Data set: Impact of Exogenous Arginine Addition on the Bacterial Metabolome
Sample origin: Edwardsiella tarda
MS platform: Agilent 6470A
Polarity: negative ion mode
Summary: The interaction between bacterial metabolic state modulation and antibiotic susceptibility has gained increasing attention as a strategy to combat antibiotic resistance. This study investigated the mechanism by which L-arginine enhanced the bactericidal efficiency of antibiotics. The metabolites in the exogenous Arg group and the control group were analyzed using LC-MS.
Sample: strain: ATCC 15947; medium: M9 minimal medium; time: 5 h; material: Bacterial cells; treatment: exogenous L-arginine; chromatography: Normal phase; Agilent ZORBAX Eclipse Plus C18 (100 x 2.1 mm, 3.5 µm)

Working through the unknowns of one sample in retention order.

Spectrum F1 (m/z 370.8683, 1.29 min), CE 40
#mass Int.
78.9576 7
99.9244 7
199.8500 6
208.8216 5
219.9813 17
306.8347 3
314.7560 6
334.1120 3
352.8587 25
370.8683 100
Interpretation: Reads as inorganic or metal-containing ion. Estimated probability 0.65.

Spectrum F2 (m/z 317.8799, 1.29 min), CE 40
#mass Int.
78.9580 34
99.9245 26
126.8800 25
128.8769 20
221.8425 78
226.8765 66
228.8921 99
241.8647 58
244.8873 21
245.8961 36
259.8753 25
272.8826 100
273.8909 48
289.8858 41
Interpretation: Reads as inorganic or metal-containing ion. Estimated probability 0.80.

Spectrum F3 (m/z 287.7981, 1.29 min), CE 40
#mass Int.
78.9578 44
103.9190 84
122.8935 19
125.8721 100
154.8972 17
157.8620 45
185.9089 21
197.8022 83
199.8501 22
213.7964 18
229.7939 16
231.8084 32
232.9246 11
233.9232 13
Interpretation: Reads as inorganic or metal-containing ion. Estimated probability 0.80.

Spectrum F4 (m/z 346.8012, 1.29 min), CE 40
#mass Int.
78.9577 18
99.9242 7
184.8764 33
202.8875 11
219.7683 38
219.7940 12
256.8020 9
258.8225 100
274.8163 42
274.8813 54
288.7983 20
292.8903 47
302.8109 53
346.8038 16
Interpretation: Reads as inorganic or metal-containing ion. Estimated probability 0.80.

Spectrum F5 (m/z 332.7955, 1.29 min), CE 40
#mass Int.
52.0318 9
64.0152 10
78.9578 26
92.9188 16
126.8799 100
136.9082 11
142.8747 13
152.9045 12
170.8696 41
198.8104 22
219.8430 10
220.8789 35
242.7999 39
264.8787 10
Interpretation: Reads as inorganic or metal-containing ion. Estimated probability 0.80.

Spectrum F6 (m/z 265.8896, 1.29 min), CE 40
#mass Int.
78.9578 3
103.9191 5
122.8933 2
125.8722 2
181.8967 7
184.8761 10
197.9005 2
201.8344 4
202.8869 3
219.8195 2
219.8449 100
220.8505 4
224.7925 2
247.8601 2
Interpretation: Reads as inorganic or metal-containing ion. Estimated probability 0.80. The spectrum may be mixed.

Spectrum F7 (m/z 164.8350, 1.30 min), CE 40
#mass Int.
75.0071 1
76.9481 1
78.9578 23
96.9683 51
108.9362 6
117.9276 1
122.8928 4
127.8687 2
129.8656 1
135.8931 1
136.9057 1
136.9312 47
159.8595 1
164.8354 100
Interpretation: Reads as inorganic or metal-containing ion. Estimated probability 0.80. The spectrum may be mixed.

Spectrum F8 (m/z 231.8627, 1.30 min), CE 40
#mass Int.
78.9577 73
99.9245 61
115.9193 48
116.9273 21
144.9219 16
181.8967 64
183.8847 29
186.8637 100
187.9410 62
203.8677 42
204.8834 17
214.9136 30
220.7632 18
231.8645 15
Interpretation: Reads as inorganic or metal-containing ion. Estimated probability 0.80. The spectrum may be mixed.
